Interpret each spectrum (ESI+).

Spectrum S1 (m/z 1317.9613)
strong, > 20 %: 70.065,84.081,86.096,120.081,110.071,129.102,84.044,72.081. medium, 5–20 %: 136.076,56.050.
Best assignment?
Low-mass fragments fit 136.076 C8H10NO+, 110.071 C5H8N3+, 86.096 C5H12N+, 84.081 C5H10N+, 84.044 C4H6NO+, 72.081 C4H10N+, 70.065 C4H8N+, 56.050 C3H6N+. Commonly read as 136.076 (tyrosine immonium), 110.071 (histidine immonium), 86.096 (leucine or isoleucine immonium), though other structures fit. No confident formula. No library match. Eluted at 4.9 min.

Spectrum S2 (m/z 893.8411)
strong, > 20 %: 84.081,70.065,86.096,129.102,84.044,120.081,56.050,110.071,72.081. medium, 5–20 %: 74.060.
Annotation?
Low-mass fragments fit 110.071 C5H8N3+, 86.096 C5H12N+, 84.081 C5H10N+, 84.044 C4H6NO+, 74.060 C3H8NO+, 72.081 C4H10N+, 70.065 C4H8N+, 56.050 C3H6N+. Commonly read as 110.071 (histidine immonium), 86.096 (leucine or isoleucine immonium), 84.081 (lysine or pipecolate immonium), though other structures fit. No confident formula. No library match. Eluted at 4.8 min.

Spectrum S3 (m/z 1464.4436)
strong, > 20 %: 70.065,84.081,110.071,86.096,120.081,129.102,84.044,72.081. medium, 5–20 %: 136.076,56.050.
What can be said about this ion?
Low-mass fragments fit 136.076 C8H10NO+, 110.071 C5H8N3+, 86.096 C5H12N+, 84.081 C5H10N+, 84.044 C4H6NO+, 72.081 C4H10N+, 70.065 C4H8N+, 56.050 C3H6N+. Commonly read as 136.076 (tyrosine immonium), 110.071 (histidine immonium), 86.096 (leucine or isoleucine immonium), though other structures fit. No confident formula. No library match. Eluted at 4.9 min.

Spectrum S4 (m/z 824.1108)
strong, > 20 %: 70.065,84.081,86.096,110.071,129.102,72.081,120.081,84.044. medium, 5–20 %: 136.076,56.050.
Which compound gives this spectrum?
Low-mass fragments fit 136.076 C8H10NO+, 110.071 C5H8N3+, 86.096 C5H12N+, 84.081 C5H10N+, 84.044 C4H6NO+, 72.081 C4H10N+, 70.065 C4H8N+, 56.050 C3H6N+. Commonly read as 136.076 (tyrosine immonium), 110.071 (histidine immonium), 86.096 (leucine or isoleucine immonium), though other structures fit. No confident formula. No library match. Eluted at 4.9 min.

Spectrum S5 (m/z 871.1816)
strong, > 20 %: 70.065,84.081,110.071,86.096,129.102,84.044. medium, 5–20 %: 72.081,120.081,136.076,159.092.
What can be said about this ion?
Low-mass fragments fit 159.092 C10H11N2+, 136.076 C8H10NO+, 110.071 C5H8N3+, 86.096 C5H12N+, 84.081 C5H10N+, 84.044 C4H6NO+, 72.081 C4H10N+, 70.065 C4H8N+. Commonly read as 110.071 (histidine immonium), 86.096 (leucine or isoleucine immonium), 84.081 (lysine or pipecolate immonium), though other structures fit. No confident formula. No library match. Eluted at 4.9 min.

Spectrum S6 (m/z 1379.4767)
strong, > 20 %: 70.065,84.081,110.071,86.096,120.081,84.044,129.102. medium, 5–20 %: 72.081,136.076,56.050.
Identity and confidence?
Low-mass fragments fit 136.076 C8H10NO+, 110.071 C5H8N3+, 86.096 C5H12N+, 84.081 C5H10N+, 84.044 C4H6NO+, 72.081 C4H10N+, 70.065 C4H8N+, 56.050 C3H6N+. Commonly read as 136.076 (tyrosine immonium), 110.071 (histidine immonium), 86.096 (leucine or isoleucine immonium), though other structures fit. No confident formula. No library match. Eluted at 4.9 min.

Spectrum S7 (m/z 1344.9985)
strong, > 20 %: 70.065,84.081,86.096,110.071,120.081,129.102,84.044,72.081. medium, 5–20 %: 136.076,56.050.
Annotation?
Low-mass fragments fit 136.076 C8H10NO+, 110.071 C5H8N3+, 86.096 C5H12N+, 84.081 C5H10N+, 84.044 C4H6NO+, 72.081 C4H10N+, 70.065 C4H8N+, 56.050 C3H6N+. Commonly read as 136.076 (tyrosine immonium), 110.071 (histidine immonium), 86.096 (leucine or isoleucine immonium), though other structures fit. No confident formula. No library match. Eluted at 4.9 min.

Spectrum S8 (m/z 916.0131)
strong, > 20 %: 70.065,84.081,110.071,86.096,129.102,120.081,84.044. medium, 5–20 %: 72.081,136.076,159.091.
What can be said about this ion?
Low-mass fragments fit 159.091 C10H11N2+, 136.076 C8H10NO+, 110.071 C5H8N3+, 86.096 C5H12N+, 84.081 C5H10N+, 84.044 C4H6NO+, 72.081 C4H10N+, 70.065 C4H8N+. Commonly read as 110.071 (histidine immonium), 86.096 (leucine or isoleucine immonium), 84.081 (lysine or pipecolate immonium), though other structures fit. No confident formula. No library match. Eluted at 4.8 min.

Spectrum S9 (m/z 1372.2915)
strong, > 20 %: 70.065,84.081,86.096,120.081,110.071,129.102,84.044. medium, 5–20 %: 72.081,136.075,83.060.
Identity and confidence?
Low-mass fragments fit 136.075 C8H10NO+, 110.071 C5H8N3+, 86.096 C5H12N+, 84.081 C5H10N+, 84.044 C4H6NO+, 83.060 C4H7N2+, 72.081 C4H10N+, 70.065 C4H8N+. Commonly read as 136.075 (tyrosine immonium), 110.071 (histidine immonium), 86.096 (leucine or isoleucine immonium), though other structures fit. No confident formula. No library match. Eluted at 4.9 min.

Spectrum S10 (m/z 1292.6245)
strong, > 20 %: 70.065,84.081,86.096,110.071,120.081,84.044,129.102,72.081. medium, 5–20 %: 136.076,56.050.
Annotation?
Low-mass fragments fit 136.076 C8H10NO+, 110.071 C5H8N3+, 86.096 C5H12N+, 84.081 C5H10N+, 84.044 C4H6NO+, 72.081 C4H10N+, 70.065 C4H8N+, 56.050 C3H6N+. Commonly read as 136.076 (tyrosine immonium), 110.071 (histidine immonium), 86.096 (leucine or isoleucine immonium), though other structures fit. No confident formula. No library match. Eluted at 4.9 min.

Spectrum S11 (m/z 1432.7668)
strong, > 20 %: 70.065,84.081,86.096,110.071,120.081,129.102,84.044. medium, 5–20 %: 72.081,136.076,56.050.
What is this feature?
Low-mass fragments fit 136.076 C8H10NO+, 110.071 C5H8N3+, 86.096 C5H12N+, 84.081 C5H10N+, 84.044 C4H6NO+, 72.081 C4H10N+, 70.065 C4H8N+, 56.050 C3H6N+. Commonly read as 136.076 (tyrosine immonium), 110.071 (histidine immonium), 86.096 (leucine or isoleucine immonium), though other structures fit. No confident formula. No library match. Eluted at 4.9 min.

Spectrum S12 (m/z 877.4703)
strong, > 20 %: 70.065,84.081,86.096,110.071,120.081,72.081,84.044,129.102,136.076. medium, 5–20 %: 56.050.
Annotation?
Low-mass fragments fit 136.076 C8H10NO+, 110.071 C5H8N3+, 86.096 C5H12N+, 84.081 C5H10N+, 84.044 C4H6NO+, 72.081 C4H10N+, 70.065 C4H8N+, 56.050 C3H6N+. Commonly read as 136.076 (tyrosine immonium), 110.071 (histidine immonium), 86.096 (leucine or isoleucine immonium), though other structures fit. No confident formula. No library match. Eluted at 4.9 min.

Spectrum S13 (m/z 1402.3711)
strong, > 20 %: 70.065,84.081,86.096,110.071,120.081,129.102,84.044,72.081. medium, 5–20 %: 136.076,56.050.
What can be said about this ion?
Low-mass fragments fit 136.076 C8H10NO+, 110.071 C5H8N3+, 86.096 C5H12N+, 84.081 C5H10N+, 84.044 C4H6NO+, 72.081 C4H10N+, 70.065 C4H8N+, 56.050 C3H6N+. Commonly read as 136.076 (tyrosine immonium), 110.071 (histidine immonium), 86.096 (leucine or isoleucine immonium), though other structures fit. No confident formula. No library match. Eluted at 4.9 min.

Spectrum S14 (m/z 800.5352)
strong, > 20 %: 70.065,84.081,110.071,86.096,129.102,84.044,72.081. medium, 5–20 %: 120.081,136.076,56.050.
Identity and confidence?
Low-mass fragments fit 136.076 C8H10NO+, 110.071 C5H8N3+, 86.096 C5H12N+, 84.081 C5H10N+, 84.044 C4H6NO+, 72.081 C4H10N+, 70.065 C4H8N+, 56.050 C3H6N+. Commonly read as 136.076 (tyrosine immonium), 110.071 (histidine immonium), 86.096 (leucine or isoleucine immonium), though other structures fit. No confident formula. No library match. Eluted at 4.9 min.

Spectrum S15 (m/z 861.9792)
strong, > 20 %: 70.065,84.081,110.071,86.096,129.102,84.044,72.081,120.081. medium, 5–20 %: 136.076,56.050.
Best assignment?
Low-mass fragments fit 136.076 C8H10NO+, 110.071 C5H8N3+, 86.096 C5H12N+, 84.081 C5H10N+, 84.044 C4H6NO+, 72.081 C4H10N+, 70.065 C4H8N+, 56.050 C3H6N+. Commonly read as 136.076 (tyrosine immonium), 110.071 (histidine immonium), 86.096 (leucine or isoleucine immonium), though other structures fit. No confident formula. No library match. Eluted at 4.9 min.

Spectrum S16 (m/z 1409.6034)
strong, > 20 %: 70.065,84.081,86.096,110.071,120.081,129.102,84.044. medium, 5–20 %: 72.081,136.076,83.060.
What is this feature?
Low-mass fragments fit 136.076 C8H10NO+, 110.071 C5H8N3+, 86.096 C5H12N+, 84.081 C5H10N+, 84.044 C4H6NO+, 83.060 C4H7N2+, 72.081 C4H10N+, 70.065 C4H8N+. Commonly read as 136.076 (tyrosine immonium), 110.071 (histidine immonium), 86.096 (leucine or isoleucine immonium), though other structures fit. No confident formula. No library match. Eluted at 4.9 min.

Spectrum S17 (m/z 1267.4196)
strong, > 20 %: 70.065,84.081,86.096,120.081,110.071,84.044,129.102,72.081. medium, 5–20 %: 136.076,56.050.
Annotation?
Low-mass fragments fit 136.076 C8H10NO+, 110.071 C5H8N3+, 86.096 C5H12N+, 84.081 C5H10N+, 84.044 C4H6NO+, 72.081 C4H10N+, 70.065 C4H8N+, 56.050 C3H6N+. Commonly read as 136.076 (tyrosine immonium), 110.071 (histidine immonium), 86.096 (leucine or isoleucine immonium), though other structures fit. No confident formula. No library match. Eluted at 4.9 min.

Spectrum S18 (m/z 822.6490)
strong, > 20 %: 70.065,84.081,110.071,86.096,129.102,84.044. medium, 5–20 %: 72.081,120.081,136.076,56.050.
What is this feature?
Low-mass fragments fit 136.076 C8H10NO+, 110.071 C5H8N3+, 86.096 C5H12N+, 84.081 C5H10N+, 84.044 C4H6NO+, 72.081 C4H10N+, 70.065 C4H8N+, 56.050 C3H6N+. Commonly read as 110.071 (histidine immonium), 86.096 (leucine or isoleucine immonium), 84.081 (lysine or pipecolate immonium), though other structures fit. No confident formula. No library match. Eluted at 4.8 min.

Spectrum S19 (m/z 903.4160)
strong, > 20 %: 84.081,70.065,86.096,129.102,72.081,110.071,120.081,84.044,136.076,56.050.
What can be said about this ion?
Low-mass fragments fit 136.076 C8H10NO+, 110.071 C5H8N3+, 86.096 C5H12N+, 84.081 C5H10N+, 84.044 C4H6NO+, 72.081 C4H10N+, 70.065 C4H8N+, 56.050 C3H6N+. Commonly read as 136.076 (tyrosine immonium), 110.071 (histidine immonium), 86.096 (leucine or isoleucine immonium), though other structures fit. No confident formula. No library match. Eluted at 4.9 min.

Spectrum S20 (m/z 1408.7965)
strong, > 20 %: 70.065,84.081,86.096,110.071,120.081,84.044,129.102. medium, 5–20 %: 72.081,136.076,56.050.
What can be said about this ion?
Low-mass fragments fit 136.076 C8H10NO+, 110.071 C5H8N3+, 86.096 C5H12N+, 84.081 C5H10N+, 84.044 C4H6NO+, 72.081 C4H10N+, 70.065 C4H8N+, 56.050 C3H6N+. Commonly read as 136.076 (tyrosine immonium), 110.071 (histidine immonium), 86.096 (leucine or isoleucine immonium), though other structures fit. No confident formula. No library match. Eluted at 4.9 min.

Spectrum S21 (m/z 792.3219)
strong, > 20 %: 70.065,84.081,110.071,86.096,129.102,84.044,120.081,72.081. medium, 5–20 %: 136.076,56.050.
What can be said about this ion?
Low-mass fragments fit 136.076 C8H10NO+, 110.071 C5H8N3+, 86.096 C5H12N+, 84.081 C5H10N+, 84.044 C4H6NO+, 72.081 C4H10N+, 70.065 C4H8N+, 56.050 C3H6N+. Commonly read as 110.071 (histidine immonium), 86.096 (leucine or isoleucine immonium), 84.081 (lysine or pipecolate immonium), though other structures fit. No confident formula. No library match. Eluted at 4.9 min.

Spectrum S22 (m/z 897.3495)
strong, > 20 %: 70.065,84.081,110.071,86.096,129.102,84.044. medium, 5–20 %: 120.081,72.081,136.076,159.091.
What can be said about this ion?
Low-mass fragments fit 159.091 C10H11N2+, 136.076 C8H10NO+, 110.071 C5H8N3+, 86.096 C5H12N+, 84.081 C5H10N+, 84.044 C4H6NO+, 72.081 C4H10N+, 70.065 C4H8N+. Commonly read as 110.071 (histidine immonium), 86.096 (leucine or isoleucine immonium), 84.081 (lysine or pipecolate immonium), though other structures fit. No confident formula. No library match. Eluted at 4.8 min.

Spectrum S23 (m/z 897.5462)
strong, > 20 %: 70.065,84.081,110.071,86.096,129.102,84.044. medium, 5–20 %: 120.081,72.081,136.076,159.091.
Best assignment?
Ion formula probably C46H73N8O10+. Another ion of the same compound would help confirm this. (p = 0.70). Eluted at 4.8 min.
Peak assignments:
  m/z 159.091 C10H11N2+
  m/z 136.076 C8H10NO+
  m/z 110.071 C5H8N3+
  m/z 86.096 C5H12N+
  m/z 84.081 C5H10N+
  m/z 84.044 C4H6NO+
  m/z 72.081 C4H10N+
  m/z 70.065 C4H8N+

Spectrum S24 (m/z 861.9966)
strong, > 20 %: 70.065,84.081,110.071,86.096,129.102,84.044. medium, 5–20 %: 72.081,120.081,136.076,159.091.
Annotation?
Low-mass fragments fit 159.091 C10H11N2+, 136.076 C8H10NO+, 110.071 C5H8N3+, 86.096 C5H12N+, 84.081 C5H10N+, 84.044 C4H6NO+, 72.081 C4H10N+, 70.065 C4H8N+. Commonly read as 110.071 (histidine immonium), 86.096 (leucine or isoleucine immonium), 84.081 (lysine or pipecolate immonium), though other structures fit. No confident formula. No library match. Eluted at 4.8 min.

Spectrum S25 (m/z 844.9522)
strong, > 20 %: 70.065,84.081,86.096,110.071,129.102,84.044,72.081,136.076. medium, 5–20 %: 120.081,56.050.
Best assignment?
Low-mass fragments fit 136.076 C8H10NO+, 110.071 C5H8N3+, 86.096 C5H12N+, 84.081 C5H10N+, 84.044 C4H6NO+, 72.081 C4H10N+, 70.065 C4H8N+, 56.050 C3H6N+. Commonly read as 136.076 (tyrosine immonium), 110.071 (histidine immonium), 86.096 (leucine or isoleucine immonium), though other structures fit. No confident formula. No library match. Eluted at 4.8 min.

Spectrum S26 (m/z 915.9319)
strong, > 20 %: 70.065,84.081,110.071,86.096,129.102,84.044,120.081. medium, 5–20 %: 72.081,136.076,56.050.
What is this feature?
Low-mass fragments fit 136.076 C8H10NO+, 110.071 C5H8N3+, 86.096 C5H12N+, 84.081 C5H10N+, 84.044 C4H6NO+, 72.081 C4H10N+, 70.065 C4H8N+, 56.050 C3H6N+. Commonly read as 110.071 (histidine immonium), 86.096 (leucine or isoleucine immonium), 84.081 (lysine or pipecolate immonium), though other structures fit. No confident formula. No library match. Eluted at 4.8 min.

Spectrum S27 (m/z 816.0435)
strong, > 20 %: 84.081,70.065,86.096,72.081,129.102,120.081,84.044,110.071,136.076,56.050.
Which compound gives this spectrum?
Low-mass fragments fit 136.076 C8H10NO+, 110.071 C5H8N3+, 86.096 C5H12N+, 84.081 C5H10N+, 84.044 C4H6NO+, 72.081 C4H10N+, 70.065 C4H8N+, 56.050 C3H6N+. Commonly read as 136.076 (tyrosine immonium), 110.071 (histidine immonium), 86.096 (leucine or isoleucine immonium), though other structures fit. No confident formula. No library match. Eluted at 4.9 min.

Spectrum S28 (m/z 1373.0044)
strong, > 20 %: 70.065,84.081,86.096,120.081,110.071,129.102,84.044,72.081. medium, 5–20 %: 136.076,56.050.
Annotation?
Low-mass fragments fit 136.076 C8H10NO+, 110.071 C5H8N3+, 86.096 C5H12N+, 84.081 C5H10N+, 84.044 C4H6NO+, 72.081 C4H10N+, 70.065 C4H8N+, 56.050 C3H6N+. Commonly read as 136.076 (tyrosine immonium), 110.071 (histidine immonium), 86.096 (leucine or isoleucine immonium), though other structures fit. No confident formula. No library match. Eluted at 4.9 min.

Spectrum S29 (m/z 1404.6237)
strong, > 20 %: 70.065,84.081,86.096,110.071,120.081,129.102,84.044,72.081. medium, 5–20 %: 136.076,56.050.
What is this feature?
Low-mass fragments fit 136.076 C8H10NO+, 110.071 C5H8N3+, 86.096 C5H12N+, 84.081 C5H10N+, 84.044 C4H6NO+, 72.081 C4H10N+, 70.065 C4H8N+, 56.050 C3H6N+. Commonly read as 136.076 (tyrosine immonium), 110.071 (histidine immonium), 86.096 (leucine or isoleucine immonium), though other structures fit. No confident formula. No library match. Eluted at 4.9 min.

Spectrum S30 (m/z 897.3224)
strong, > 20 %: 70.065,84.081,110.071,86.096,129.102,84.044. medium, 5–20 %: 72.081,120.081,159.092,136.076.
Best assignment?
Low-mass fragments fit 159.092 C10H11N2+, 136.076 C8H10NO+, 110.071 C5H8N3+, 86.096 C5H12N+, 84.081 C5H10N+, 84.044 C4H6NO+, 72.081 C4H10N+, 70.065 C4H8N+. Commonly read as 110.071 (histidine immonium), 86.096 (leucine or isoleucine immonium), 84.081 (lysine or pipecolate immonium), though other structures fit. No confident formula. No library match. Eluted at 4.9 min.

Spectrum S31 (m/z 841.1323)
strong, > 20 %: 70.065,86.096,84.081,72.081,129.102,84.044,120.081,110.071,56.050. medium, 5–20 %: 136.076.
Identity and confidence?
Low-mass fragments fit 136.076 C8H10NO+, 110.071 C5H8N3+, 86.096 C5H12N+, 84.081 C5H10N+, 84.044 C4H6NO+, 72.081 C4H10N+, 70.065 C4H8N+, 56.050 C3H6N+. Commonly read as 136.076 (tyrosine immonium), 110.071 (histidine immonium), 86.096 (leucine or isoleucine immonium), though other structures fit. No confident formula. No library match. Eluted at 4.9 min.

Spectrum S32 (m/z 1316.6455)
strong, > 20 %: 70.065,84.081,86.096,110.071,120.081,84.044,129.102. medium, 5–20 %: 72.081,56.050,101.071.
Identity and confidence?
Low-mass fragments fit 110.071 C5H8N3+, 101.071 C4H9N2O+, 86.096 C5H12N+, 84.081 C5H10N+, 84.044 C4H6NO+, 72.081 C4H10N+, 70.065 C4H8N+, 56.050 C3H6N+. Commonly read as 110.071 (histidine immonium), 86.096 (leucine or isoleucine immonium), 84.081 (lysine or pipecolate immonium), though other structures fit. No confident formula. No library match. Eluted at 4.9 min.

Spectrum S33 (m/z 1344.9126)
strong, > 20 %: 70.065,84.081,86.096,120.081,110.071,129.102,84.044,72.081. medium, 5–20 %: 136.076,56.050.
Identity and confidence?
Low-mass fragments fit 136.076 C8H10NO+, 110.071 C5H8N3+, 86.096 C5H12N+, 84.081 C5H10N+, 84.044 C4H6NO+, 72.081 C4H10N+, 70.065 C4H8N+, 56.050 C3H6N+. Commonly read as 136.076 (tyrosine immonium), 110.071 (histidine immonium), 86.096 (leucine or isoleucine immonium), though other structures fit. No confident formula. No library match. Eluted at 4.9 min.

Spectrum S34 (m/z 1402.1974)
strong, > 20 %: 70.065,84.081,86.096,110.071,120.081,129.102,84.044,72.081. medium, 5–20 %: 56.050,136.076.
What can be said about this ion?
Low-mass fragments fit 136.076 C8H10NO+, 110.071 C5H8N3+, 86.096 C5H12N+, 84.081 C5H10N+, 84.044 C4H6NO+, 72.081 C4H10N+, 70.065 C4H8N+, 56.050 C3H6N+. Commonly read as 110.071 (histidine immonium), 86.096 (leucine or isoleucine immonium), 84.081 (lysine or pipecolate immonium), though other structures fit. No confident formula. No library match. Eluted at 4.9 min.

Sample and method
Sample origin: Mus musculus
Acquired on: Q Exactive
Preparation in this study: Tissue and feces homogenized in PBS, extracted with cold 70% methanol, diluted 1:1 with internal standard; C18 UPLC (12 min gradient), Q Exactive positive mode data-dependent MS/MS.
Run details: extract: 70% methanol; material: liver
Data set: BAAT knockout mouse metabolome
MassIVE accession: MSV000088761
